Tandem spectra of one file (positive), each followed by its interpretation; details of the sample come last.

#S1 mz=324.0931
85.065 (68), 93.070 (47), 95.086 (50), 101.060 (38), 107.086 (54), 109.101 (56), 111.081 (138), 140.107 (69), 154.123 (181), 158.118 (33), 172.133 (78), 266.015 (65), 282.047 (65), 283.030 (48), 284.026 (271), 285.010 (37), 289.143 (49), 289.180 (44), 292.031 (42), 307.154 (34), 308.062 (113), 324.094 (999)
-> Mass differences fit C3H6 to 282.047. Small ions: 111.081 C7H11O+, 109.101 C8H13+, 107.086 C8H11+, 101.060 C5H9O2+, 95.086 C7H11+, 93.070 C7H9+, 85.065 C5H9O+. RT = 7.6 min

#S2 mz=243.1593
81.070 (198, C6H9+ loss of C7H14O4), 83.086 (75, C6H11+ loss of C7H12O4), 91.054 (77, C7H7+ loss of C6H16O4), 93.070 (75, C7H9+ loss of C6H14O4), 95.085 (330, C7H11+ loss of C6H12O4), 97.065 (78, C6H9O+ loss of C7H14O3), 105.070 (130, C8H9+ loss of C5H14O4), 107.085 (55, C8H11+ loss of C5H12O4), 119.086 (203, C9H11+ loss of C4H12O4), 121.101 (88, C9H13+ loss of C4H10O4), 123.080 (156, C8H11O+ loss of C5H12O3), 133.101 (172, C10H13+ loss of C3H10O4), 135.117 (109, C10H15+ loss of C3H8O4), 137.132 (153, C10H17+ loss of C3H6O4), 147.117 (86, C11H15+ loss of C2H8O4), 161.132 (872, C12H17+ loss of CH6O4), 171.117 (205, C13H15+ loss of H8O4), 179.143 (493, C12H19O+ loss of CH2O2 + H2O), 189.127 (302, C13H17O+ loss of 3 H2O), 207.138 (144, C13H19O2+ loss of 2 H2O), 225.148 (142, C13H21O3+ loss of H2O), 243.159 (999, precursor)
-> Tentatively the lipid FA 13:2;O2 (C13H22O4, [M+H]+). RT = 7.9 min

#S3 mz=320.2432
93.070 (389, C7H9+), 95.049 (361, C6H7O+), 95.086 (201, C7H11+), 101.060 (526, C5H9O2+), 109.101 (185, C8H13+), 111.044 (595, C6H7O2+), 121.101 (277, C9H13+ loss of C7H21NO5), 123.117 (519, C9H15+ loss of C7H19NO5), 129.055 (556, C6H9O3+ loss of C10H25NO2), 133.101 (224, C10H13+ loss of C6H21NO5), 139.075 (267, C8H11O2+ loss of C8H23NO3), 139.112 (681, C9H15O+ loss of C7H19NO4), 141.055 (999, C7H9O3+ loss of C9H25NO2), 147.065 (420, C6H11O4+ loss of C10H23NO), 151.112 (231, C10H15O+ loss of C6H19NO4), 154.123 (198, C9H16NO+ loss of C7H18O4), 157.123 (490, C9H17O2+ loss of C7H17NO3), 163.133 (308, C8H19O3+ loss of C8H15NO2), 169.123 (569, C10H17O2+ loss of C6H17NO3), 267.160 (240), 285.172 (258), 303.181 (246)
-> Tentative composition C16H34NO5+. RT = 7.9 min

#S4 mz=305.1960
79.054 (15), 81.070 (17), 83.086 (33), 89.060 (17), 93.070 (15), 97.101 (106, C7H13+), 99.044 (55, C5H7O2+), 107.086 (40, C8H11+ loss of C7H18O6), 109.101 (32), 117.091 (51, C6H13O2+ loss of C9H16O4), 125.096 (110, C8H13O+ loss of C7H16O5), 135.080 (19), 135.102 (24), 153.091 (15), 171.102 (15), 189.112 (32), 197.117 (121), 199.133 (318, C11H19O3+ loss of C4H10O3), 215.128 (999, C11H19O4+ loss of C4H10O2), 243.159 (39), 287.185 (64, C15H27O5+ loss of H2O)
-> Tentatively 9-[2-(2-ethoxyethoxy)ethoxy]-9-oxononanoic acid, CCOCCOCCOC(=O)CCCCCCCC(=O)O or a related isomer (C15H28O6, [M+H]+). RT = 7.8 min.
Candidates for C15H28O6 [M+H]+, with the chance of each: 9-[2-(2-ethoxyethoxy)ethoxy]-9-oxononanoic acid, CCOCCOCCOC(=O)CCCCCCCC(=O)O (0.35); other (0.65)

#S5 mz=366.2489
81.070 (21), 85.065 (23), 89.060 (28), 95.086 (23), 97.065 (23), 99.044 (21), 101.060 (999, C5H9O2+), 103.075 (28), 107.086 (17), 109.101 (86, C8H13+), 115.076 (55, C6H11O2+), 119.086 (18), 121.086 (50, C5H13O3+), 155.107 (37), 155.143 (14), 167.107 (18), 173.118 (38), 194.115 (64), 195.100 (27), 199.133 (120, C11H19O3+ loss of C6H17NO4), 229.144 (129), 273.170 (144, C14H25O5+ loss of C3H11NO2)
-> C17H36NO7+; most likely C17H32O7 as [M+NH4]+. No structure assigned. A better scan would help confirm this. RT = 7.6 min

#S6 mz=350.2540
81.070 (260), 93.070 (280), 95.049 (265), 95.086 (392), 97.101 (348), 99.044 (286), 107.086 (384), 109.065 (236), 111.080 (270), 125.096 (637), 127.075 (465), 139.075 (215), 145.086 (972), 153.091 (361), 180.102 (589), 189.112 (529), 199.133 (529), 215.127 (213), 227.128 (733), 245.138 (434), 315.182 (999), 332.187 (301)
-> Small ions: 145.086 C7H13O3+, 139.075 C8H11O2+, 127.075 C7H11O2+, 125.096 C8H13O+, 111.080 C7H11O+, 109.065 C7H9O+, 107.086 C8H11+, 99.044 C5H7O2+, 97.101 C7H13+, 95.086 C7H11+, 95.049 C6H7O+, 93.070 C7H9+, 81.070 C6H9+. RT = 7.8 min

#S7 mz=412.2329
79.054 (41, C6H7+), 81.070 (71, C6H9+), 85.065 (544, C5H9O+), 91.054 (24), 93.070 (59, C7H9+), 95.086 (67, C7H11+), 97.101 (32), 105.034 (56, C7H5O+), 107.086 (201, C8H11+), 109.065 (170, C7H9O+), 121.101 (457, C9H13+), 123.080 (40, C8H11O+), 125.096 (95, C8H13O+), 131.086 (70, C10H11+), 139.112 (165, C9H15O+), 149.060 (409, C9H9O2+), 149.096 (202, C10H13O+), 154.123 (35), 167.107 (999, C10H15O2+), 172.133 (25), 185.117 (115, C10H17O3+), 211.097 (87, C11H15O4+)
-> C21H34NO7+; most likely C21H30O7 as [M+NH4]+. No structure assigned. RT = 7.7 min

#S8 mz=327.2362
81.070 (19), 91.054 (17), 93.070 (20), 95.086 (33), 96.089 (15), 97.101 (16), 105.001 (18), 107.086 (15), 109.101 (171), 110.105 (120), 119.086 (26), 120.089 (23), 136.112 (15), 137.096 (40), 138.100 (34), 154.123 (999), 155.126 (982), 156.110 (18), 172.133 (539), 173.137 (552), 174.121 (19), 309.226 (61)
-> Tentative composition C18H32NO4+. What was isolated is the M+1 isotope of that ion. RT = 7.9 min

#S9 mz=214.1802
79.054 (79, C6H7+ loss of C6H17NO2), 81.070 (455, C6H9+ loss of C6H15NO2), 83.086 (70, C6H11+ loss of C6H13NO2), 91.054 (134, C7H7+ loss of C5H17NO2), 93.070 (63, C7H9+ loss of C5H15NO2), 95.086 (256, C7H11+ loss of C5H13NO2), 97.065 (60, C6H9O+ loss of C6H15NO), 99.081 (49, C6H11O+ loss of C6H13NO), 105.070 (160, C8H9+ loss of C4H15NO2), 107.086 (54, C8H11+ loss of C4H13NO2), 119.086 (171, C9H11+ loss of C3H13NO2), 121.101 (113, C9H13+ loss of C3H11NO2), 123.117 (97, C9H15+ loss of C3H9NO2), 147.117 (310, C11H15+ loss of CH9NO2), 161.133 (62, C12H17+ loss of 2 H2O + NH3), 164.143 (63, C11H18N+ loss of CH6O2), 165.128 (133, C11H17O+ loss of CH7NO), 172.076 (726), 182.154 (244, C11H20NO+ loss of CH4O), 197.154 (147, C12H21O2+ loss of NH3), 200.071 (233), 214.180 (999, precursor)
-> C12H24NO2+; most likely C12H23NO2 as [M+H]+. No structure assigned. RT = 7.8 min

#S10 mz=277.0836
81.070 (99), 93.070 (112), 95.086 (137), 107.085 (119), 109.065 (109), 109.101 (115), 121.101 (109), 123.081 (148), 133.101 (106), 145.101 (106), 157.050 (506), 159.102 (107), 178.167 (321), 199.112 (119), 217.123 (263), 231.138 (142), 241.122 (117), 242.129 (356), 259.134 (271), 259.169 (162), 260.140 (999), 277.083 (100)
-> Small ions: 159.102 C8H15O3+, 157.050 C7H9O4+, 133.101 C10H13+, 123.081 C8H11O+, 121.101 C9H13+, 109.101 C8H13+, 109.065 C7H9O+, 107.085 C8H11+, 95.086 C7H11+, 93.070 C7H9+, 81.070 C6H9+. RT = 7.7 min

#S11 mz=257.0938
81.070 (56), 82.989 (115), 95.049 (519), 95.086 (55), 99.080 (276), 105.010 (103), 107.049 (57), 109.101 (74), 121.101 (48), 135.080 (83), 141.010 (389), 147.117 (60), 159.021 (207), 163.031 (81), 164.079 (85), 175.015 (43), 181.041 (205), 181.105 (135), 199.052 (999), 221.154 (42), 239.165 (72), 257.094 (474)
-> Small ions: 147.117 C11H15+, 135.080 C9H11O+, 109.101 C8H13+, 107.049 C7H7O+, 99.080 C6H11O+, 95.086 C7H11+, 95.049 C6H7O+, 81.070 C6H9+. Tentative formulas, best first: C12H18O4P+ 0.46. RT = 7.8 min

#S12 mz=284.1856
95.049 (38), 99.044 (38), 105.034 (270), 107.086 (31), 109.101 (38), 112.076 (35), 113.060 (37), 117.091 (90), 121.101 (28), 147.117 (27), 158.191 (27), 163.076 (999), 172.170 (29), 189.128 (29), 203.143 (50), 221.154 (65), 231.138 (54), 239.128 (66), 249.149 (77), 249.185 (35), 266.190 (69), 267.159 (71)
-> C15H26NO4+; most likely C15H22O4 as [M+NH4]+. No structure assigned. RT = 7.7 min

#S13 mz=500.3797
97.065 (17), 99.081 (39), 101.096 (34), 115.075 (105, C6H11O2+), 117.091 (999, C6H13O2+), 135.102 (10), 175.133 (444, C9H19O3+), 233.175 (159, C12H25O4+), 251.185 (36), 291.217 (32), 309.227 (35), 447.346 (13), 483.353 (78, C24H51O9+ loss of NH3)
-> [M+NH4]+ of C24H50O9, probably PPG (8), CC(O)COC(C)COC(C)COC(C)COC(C)COC(C)COC(C)COC(C)CO. RT = 7.8 min.
Candidates for C24H50O9 [M+NH4]+, with the chance of each: PPG (8), CC(O)COC(C)COC(C)COC(C)COC(C)COC(C)COC(C)COC(C)CO (0.77); OCCCOCCCOCCCOCCCOCCCOCCCOCCCOCCCO (0.05); CC(O)COC(C)COC(C)COC(C)COCC(C)OCC(C)OCC(C)OCC(C)O (0.04); other (0.14)

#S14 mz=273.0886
81.070 (26), 91.054 (10), 95.049 (39), 98.984 (49, H4O4P+ loss of C12H14O), 99.080 (208, C6H11O+ loss of C6H7O4P), 107.049 (30), 115.054 (45, C9H7+ loss of C3H11O5P), 117.070 (97, C9H9+ loss of C3H9O5P), 135.080 (15), 175.015 (999, C6H8O4P+ loss of C6H10O), 187.015 (515, C7H8O4P+ loss of C5H10O), 197.036 (26), 205.026 (56, C7H10O5P+ loss of C5H8), 215.047 (908, C9H12O4P+ loss of C3H6O), 223.037 (14), 273.089 (51, precursor)
-> Tentative composition C12H18O5P+. RT = 7.7 min

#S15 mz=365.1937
81.070 (18, C6H9+), 85.065 (22, C5H9O+), 93.070 (33, C7H9+), 95.049 (22, C6H7O+), 95.086 (28, C7H11+), 99.044 (20, C5H7O2+), 107.086 (23, C8H11+), 109.065 (19, C7H9O+), 111.081 (22, C7H11O+), 123.080 (21, C8H11O+), 133.101 (23, C10H13+), 149.060 (21, C9H9O2+), 153.091 (32, C9H13O2+), 154.095 (22), 175.073 (49, C9H12NaO2+ loss of C9H18O4), 186.092 (26), 193.084 (353, C9H14NaO3+ loss of C9H16O3), 195.099 (179, C9H16NaO3+ loss of C9H14O3), 211.094 (31, C9H16NaO4+ loss of C9H14O2), 329.173 (19), 347.181 (81), 365.193 (999, precursor)
-> Tentative composition C18H30NaO6+. RT = 7.9 min

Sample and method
Source given for the study: environmental samples
Instrument: Q Exactive
Study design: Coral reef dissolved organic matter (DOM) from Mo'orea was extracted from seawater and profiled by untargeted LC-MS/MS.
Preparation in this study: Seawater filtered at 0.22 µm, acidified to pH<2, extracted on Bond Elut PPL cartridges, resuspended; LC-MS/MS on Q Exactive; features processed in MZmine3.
Method: Q Exactive LC-MS/MS, PPL extract
Setting: coral reef, Mo'orea
Material: seawater DOM (PPL extract)
Title: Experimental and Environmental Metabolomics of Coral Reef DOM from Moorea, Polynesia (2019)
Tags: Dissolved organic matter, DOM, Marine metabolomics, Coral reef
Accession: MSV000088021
